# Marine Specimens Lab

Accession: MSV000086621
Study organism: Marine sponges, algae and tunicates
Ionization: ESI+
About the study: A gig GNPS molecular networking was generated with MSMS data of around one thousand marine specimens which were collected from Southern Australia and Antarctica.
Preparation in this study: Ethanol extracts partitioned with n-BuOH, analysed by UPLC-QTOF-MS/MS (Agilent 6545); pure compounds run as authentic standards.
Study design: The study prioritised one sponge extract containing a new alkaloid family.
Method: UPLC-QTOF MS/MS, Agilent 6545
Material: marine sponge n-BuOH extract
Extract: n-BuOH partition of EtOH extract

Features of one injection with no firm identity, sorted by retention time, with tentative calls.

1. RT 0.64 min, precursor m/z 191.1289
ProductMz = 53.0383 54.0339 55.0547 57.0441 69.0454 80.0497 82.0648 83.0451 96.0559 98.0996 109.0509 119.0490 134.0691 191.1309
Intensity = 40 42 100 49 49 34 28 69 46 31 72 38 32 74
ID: By mass alone: 80.0497 C5H6N+, 69.0454 C3H5N2+, 57.0441 C2H5N2+, 55.0547 C4H7+, 54.0339 C3H4N+. Formula: undetermined. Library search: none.

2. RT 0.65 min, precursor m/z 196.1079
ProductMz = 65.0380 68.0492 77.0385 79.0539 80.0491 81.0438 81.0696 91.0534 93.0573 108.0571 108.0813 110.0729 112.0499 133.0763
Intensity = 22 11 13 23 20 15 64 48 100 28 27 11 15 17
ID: Best ion formula, uncertain: C9H14N3O2+. (p = 0.51).
Fragment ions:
133.0763 = C8H9N2+
112.0499 = C4H6N3O+
108.0813 = C7H10N+
91.0534 = C7H7+
81.0696 = C6H9+
81.0438 = C4H5N2+
80.0491 = C5H6N+
79.0539 = C6H7+
77.0385 = C6H5+
68.0492 = C4H6N+
65.0380 = C5H5+

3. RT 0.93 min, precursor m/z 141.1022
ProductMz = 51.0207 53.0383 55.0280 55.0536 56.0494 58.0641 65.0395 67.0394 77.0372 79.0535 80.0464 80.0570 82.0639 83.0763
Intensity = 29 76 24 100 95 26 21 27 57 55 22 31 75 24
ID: Likely formula C7H12N2O ([M+H]+, ion C7H13N2O+). (p = 0.85).
Fragment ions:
82.0639 = C5H8N+
79.0535 = C6H7+
77.0372 = C6H5+
65.0395 = C5H5+
58.0641 = C3H8N+
56.0494 = C3H6N+
55.0536 = C4H7+
55.0280 = C2H3N2+
53.0383 = C4H5+

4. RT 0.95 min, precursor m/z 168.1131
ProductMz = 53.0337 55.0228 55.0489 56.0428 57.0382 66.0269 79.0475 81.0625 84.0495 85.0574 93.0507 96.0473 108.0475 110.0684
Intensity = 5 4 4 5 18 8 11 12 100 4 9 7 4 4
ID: Best ion formula, uncertain: C8H14N3O+. This scan alone may not settle the call. Some main peaks are unassigned, so the spectrum may be mixed.

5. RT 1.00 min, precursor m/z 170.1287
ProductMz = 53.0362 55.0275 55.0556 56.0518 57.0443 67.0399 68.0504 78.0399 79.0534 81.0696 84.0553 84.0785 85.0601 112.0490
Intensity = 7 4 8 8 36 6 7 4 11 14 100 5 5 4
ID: Best ion formula, uncertain: C8H16N3O+. (p = 0.68).
Fragment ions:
112.0490 = C4H6N3O+
84.0553 = C3H6N3+
81.0696 = C6H9+
79.0534 = C6H7+
68.0504 = C4H6N+
57.0443 = C2H5N2+
55.0556 = C4H7+

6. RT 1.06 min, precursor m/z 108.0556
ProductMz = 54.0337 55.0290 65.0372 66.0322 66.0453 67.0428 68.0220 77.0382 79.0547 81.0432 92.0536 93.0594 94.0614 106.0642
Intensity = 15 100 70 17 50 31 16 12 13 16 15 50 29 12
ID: Likely formula C5H5N3 ([M+H]+, ion C5H6N3+).

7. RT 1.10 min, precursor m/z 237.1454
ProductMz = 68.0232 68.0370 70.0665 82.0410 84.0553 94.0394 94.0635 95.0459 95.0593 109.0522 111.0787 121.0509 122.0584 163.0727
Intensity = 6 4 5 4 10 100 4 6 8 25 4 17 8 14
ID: By mass alone: 70.0665 C4H8N+, 68.0232 C2H2N3+. Tentative formulas, best first: C10H17N6O+, score 0.17. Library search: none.

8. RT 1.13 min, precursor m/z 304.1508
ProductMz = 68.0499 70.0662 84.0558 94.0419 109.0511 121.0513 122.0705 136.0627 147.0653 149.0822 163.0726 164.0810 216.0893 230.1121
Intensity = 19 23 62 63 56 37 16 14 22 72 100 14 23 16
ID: Best ion formula, uncertain: C17H22NO4+. This scan alone may not settle the call. (p = 0.61).
Fragment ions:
147.0653 = C6H11O4+
70.0662 = C4H8N+
68.0499 = C4H6N+
